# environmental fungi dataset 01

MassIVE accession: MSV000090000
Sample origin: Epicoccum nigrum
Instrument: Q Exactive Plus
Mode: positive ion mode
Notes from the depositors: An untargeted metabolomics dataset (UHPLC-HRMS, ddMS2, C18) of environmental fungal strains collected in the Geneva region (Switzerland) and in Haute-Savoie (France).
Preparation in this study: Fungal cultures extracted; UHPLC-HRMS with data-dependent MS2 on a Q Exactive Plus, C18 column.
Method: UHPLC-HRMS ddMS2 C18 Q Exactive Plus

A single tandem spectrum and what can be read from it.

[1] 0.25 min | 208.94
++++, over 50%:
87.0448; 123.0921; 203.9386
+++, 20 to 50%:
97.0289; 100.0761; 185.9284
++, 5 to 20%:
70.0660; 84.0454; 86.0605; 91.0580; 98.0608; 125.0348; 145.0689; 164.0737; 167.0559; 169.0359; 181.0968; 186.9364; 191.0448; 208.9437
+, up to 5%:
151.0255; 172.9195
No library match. No confident formula.
